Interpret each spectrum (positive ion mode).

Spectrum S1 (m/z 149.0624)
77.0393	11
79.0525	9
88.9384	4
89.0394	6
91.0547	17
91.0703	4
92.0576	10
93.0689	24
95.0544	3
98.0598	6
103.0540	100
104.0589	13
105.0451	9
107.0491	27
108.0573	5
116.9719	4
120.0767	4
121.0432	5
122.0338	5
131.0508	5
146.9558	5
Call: Ion C9H9O2+, likely [M+H]+ of C9H8O2; structure open. Confidence 0.79. Retention time: 4.9 min.
Peak formulas, by exact mass: m/z 77.0393 C6H5+ loss of C3H4O2; m/z 79.0525 C6H7+ loss of C3H2O2; m/z 89.0394 C7H5+ loss of C2H4O2; m/z 91.0547 C7H7+ loss of C2H2O2; m/z 93.0689 C7H9+ loss of C2O2; m/z 103.0540 C8H7+ loss of CH2O2; m/z 107.0491 C7H7O+ loss of C2H2O; m/z 131.0508 C9H7O+ loss of H2O

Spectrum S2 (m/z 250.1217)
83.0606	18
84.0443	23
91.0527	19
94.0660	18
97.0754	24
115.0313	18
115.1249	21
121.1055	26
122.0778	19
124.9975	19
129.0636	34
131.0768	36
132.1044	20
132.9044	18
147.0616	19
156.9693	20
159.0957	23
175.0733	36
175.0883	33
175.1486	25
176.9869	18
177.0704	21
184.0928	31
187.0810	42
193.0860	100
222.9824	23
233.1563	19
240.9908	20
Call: Losses from the precursor: C2H5NO2 to 175.0883. By mass alone: 115.1249 C6H15N2+, 94.0660 C6H8N+. Formula: undetermined. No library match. Retention time: 5.0 min.

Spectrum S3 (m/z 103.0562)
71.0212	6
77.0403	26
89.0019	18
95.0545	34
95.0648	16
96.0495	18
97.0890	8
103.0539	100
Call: Ion formula probably C8H7+. This scan alone may not settle the call. Retention time: 4.9 min.

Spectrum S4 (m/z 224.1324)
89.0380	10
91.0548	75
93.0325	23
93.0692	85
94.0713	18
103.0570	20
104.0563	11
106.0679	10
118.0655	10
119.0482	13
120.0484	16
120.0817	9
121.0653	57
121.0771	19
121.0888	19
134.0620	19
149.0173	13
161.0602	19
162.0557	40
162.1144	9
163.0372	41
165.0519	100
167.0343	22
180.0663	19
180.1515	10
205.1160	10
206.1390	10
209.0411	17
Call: Ion formula probably C12H18NO3+. This scan alone may not settle the call. Confidence 0.87. Retention time: 5.1 min.
Peak formulas, by exact mass: m/z 89.0380 C7H5+; m/z 91.0548 C7H7+; m/z 93.0325 C6H5O+; m/z 93.0692 C7H9+; m/z 118.0655 C8H8N+; m/z 119.0482 C8H7O+; m/z 120.0817 C8H10N+; m/z 121.0653 C8H9O+; m/z 134.0620 C8H8NO+ loss of C4H10O2; m/z 161.0602 C10H9O2+ loss of C2H9NO; m/z 162.0557 C9H8NO2+ loss of C3H10O; m/z 180.0663 C9H10NO3+ loss of C3H8

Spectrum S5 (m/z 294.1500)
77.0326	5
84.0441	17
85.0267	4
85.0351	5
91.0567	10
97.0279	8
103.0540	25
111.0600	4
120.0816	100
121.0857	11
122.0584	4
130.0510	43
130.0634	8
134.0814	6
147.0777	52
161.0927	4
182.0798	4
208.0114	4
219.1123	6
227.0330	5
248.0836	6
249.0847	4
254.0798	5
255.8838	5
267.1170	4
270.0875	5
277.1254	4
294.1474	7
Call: Ion C14H20N3O4+, likely [M+H]+ of C14H19N3O4; structure open. Likely class: Carboxylic acids and derivatives. Confidence 0.85. Retention time: 5.0 min.
Candidates for C14H19N3O4 [M+H]+, with the chance of each: 0.14 Phe-Gln, NC(=O)CCC(NC(=O)C(N)Cc1ccccc1)C(=O)O; 0.06 Phenylalanyl-Gamma-glutamate, NC(CCC(=O)NC(=O)C(N)Cc1ccccc1)C(=O)O; 0.03 CC(C(=O)NC(CCC(N)=O)C(=O)O)c1ccc(N)cc1 (in silico); 0.77 something else
Peak formulas, by exact mass: m/z 84.0441 C4H6NO+; m/z 97.0279 C5H5O2+; m/z 103.0540 C8H7+; m/z 120.0816 C8H10N+; m/z 122.0584 C7H8NO+; m/z 130.0510 C5H8NO3+; m/z 134.0814 C5H12NO3+; m/z 147.0777 C5H11N2O3+; m/z 161.0927 C6H13N2O3+; m/z 182.0798 C9H12NO3+; m/z 219.1123 C12H15N2O2+ loss of C2H5NO2; m/z 249.0847 C12H13N2O4+ loss of C2H7N; m/z 294.1474 precursor

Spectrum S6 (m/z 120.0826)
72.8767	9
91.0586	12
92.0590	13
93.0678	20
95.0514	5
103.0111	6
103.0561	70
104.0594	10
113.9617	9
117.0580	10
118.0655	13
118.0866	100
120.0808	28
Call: Ion formula C8H10N+; adduct and structure open. This scan alone may not settle the call. Much of the strong signal is not assigned to this ion. Retention time: 5.0 min.

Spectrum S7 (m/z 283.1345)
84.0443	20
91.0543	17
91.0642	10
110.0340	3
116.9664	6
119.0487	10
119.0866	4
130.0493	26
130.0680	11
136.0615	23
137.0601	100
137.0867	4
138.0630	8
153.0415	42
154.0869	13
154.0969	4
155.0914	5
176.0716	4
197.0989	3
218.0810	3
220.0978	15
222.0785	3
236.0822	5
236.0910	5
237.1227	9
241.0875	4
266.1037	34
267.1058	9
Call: Ion C13H19N2O5+, likely [M+H]+ of C13H18N2O5; structure open. Confidence 0.77. Retention time: 5.2 min.
Candidates for C13H18N2O5 [M+H]+, with the chance of each: 0.18 NC(=O)CCC(NCCc1ccc(O)c(O)c1)C(=O)O; 0.06 NC(CCC(=O)NCCc1ccc(O)c(O)c1)C(=O)O; 0.76 something else
Peak formulas, by exact mass: m/z 84.0443 C4H6NO+; m/z 91.0543 C7H7+; m/z 119.0487 C8H7O+; m/z 130.0493 C5H8NO3+; m/z 136.0615 C4H10NO4+; m/z 137.0601 C8H9O2+; m/z 154.0869 C8H12NO2+; m/z 176.0716 C10H10NO2+; m/z 220.0978 C12H14NO3+ loss of CH5NO2; m/z 236.0910 C12H14NO4+ loss of CH5NO; m/z 237.1227 C12H17N2O3+ loss of CH2O2; m/z 266.1037 C13H16NO5+ loss of NH3

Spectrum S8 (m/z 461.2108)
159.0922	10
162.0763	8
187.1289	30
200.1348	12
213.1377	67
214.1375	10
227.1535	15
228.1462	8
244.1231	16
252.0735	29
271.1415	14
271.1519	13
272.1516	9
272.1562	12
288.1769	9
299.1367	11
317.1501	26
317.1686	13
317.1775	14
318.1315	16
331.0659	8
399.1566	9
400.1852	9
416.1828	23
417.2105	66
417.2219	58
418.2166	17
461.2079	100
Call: Losses from the precursor: CH3NO to 416.1828. Formula: undetermined. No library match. Retention time: 5.2 min.
